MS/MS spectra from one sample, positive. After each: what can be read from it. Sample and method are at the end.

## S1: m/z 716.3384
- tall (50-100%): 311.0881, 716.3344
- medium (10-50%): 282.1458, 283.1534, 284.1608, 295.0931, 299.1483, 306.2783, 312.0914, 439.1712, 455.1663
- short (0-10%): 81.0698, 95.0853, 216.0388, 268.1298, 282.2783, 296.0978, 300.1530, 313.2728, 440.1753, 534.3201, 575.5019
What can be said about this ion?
Formula candidates: C34H55NO13P+ (93% of fragment height). RT 7.0 min.

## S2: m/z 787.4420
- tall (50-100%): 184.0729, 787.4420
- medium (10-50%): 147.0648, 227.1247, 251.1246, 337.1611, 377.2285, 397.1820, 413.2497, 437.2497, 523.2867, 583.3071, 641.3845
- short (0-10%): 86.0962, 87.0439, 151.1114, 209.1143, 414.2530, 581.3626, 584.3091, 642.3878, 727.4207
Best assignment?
Losses from the precursor: C2H4O2 to 727.4207, C6H10O4 to 641.3845. Fragments with one fitting formula: 151.1114 C10H15O+, 87.0439 C4H7O2+, 86.0962 C5H12N+. RT 7.0 min.

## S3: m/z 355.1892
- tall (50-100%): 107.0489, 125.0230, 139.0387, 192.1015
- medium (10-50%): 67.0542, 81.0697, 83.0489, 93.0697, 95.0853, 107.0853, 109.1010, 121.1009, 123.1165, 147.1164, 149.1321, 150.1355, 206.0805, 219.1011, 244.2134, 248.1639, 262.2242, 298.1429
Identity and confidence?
Fragments with one fitting formula: 139.0387 C7H7O3+, 125.0230 C6H5O3+, 107.0489 C7H7O+. RT 7.0 min.

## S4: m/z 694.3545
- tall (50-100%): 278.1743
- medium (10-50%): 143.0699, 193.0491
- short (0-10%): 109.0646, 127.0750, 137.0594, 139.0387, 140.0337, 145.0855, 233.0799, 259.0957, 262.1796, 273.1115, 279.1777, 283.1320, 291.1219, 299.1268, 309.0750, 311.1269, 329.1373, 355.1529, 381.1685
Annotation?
Fragments with one fitting formula: 143.0699 C7H11O3+, 139.0387 C7H7O3+, 127.0750 C7H11O2+. RT 7.1 min.

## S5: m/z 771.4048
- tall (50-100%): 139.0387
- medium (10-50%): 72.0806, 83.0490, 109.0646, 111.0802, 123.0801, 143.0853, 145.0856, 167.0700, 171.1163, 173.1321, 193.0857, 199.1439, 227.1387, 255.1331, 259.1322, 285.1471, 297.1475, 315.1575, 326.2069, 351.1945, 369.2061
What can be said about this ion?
Fragments with one fitting formula: 139.0387 C7H7O3+, 111.0802 C7H11O+, 83.0490 C5H7O+. RT 7.1 min.

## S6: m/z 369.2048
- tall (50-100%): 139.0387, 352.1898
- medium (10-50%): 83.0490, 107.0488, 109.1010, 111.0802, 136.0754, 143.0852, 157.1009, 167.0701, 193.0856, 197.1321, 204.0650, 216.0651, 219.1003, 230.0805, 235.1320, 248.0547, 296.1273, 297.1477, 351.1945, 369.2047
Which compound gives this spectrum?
Losses from the precursor: H2O to 351.1945. Likely formula C23H28O4 ([M+H]+, ion C23H29O4+). RT 7.1 min.

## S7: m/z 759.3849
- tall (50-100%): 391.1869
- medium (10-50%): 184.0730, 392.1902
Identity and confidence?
Likely formula C23H28O4 ([2M+Na]+, ion C46H56NaO8+). This ion alone may not settle the call. RT 7.1 min.

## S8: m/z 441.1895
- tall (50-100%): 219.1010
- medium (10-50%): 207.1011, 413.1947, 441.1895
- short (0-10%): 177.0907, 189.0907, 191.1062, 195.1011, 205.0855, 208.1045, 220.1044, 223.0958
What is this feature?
Losses from the precursor: CO to 413.1947. Likely formula C25H28O7 ([M+H]+, ion C25H29O7+). RT 7.1 min.
Candidates for C25H28O7 [M+H]+, with the chance of each: Dicitrinone G, CC1=C2C(=COC(C)C2C)C(=O)C(Cc2c(O)c(C)c3c(c2O)C(=O)OC(C)C3C)=C1O 0.18; CC1=C2C(=COC(C)C2C)C(=O)C(CC2=C(O)C3(C)OC34C(=COC(C)C4C)C2=O)=C1O (in silico) 0.03; not listed 0.79

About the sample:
Source given for the study: Alternaria
MS platform: Q Exactive
Method: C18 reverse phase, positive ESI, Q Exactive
Material: fungal culture extract
Extract: ethyl acetate
Time: 3 weeks
Data set: Chemical and Genetic Fungal Diversity
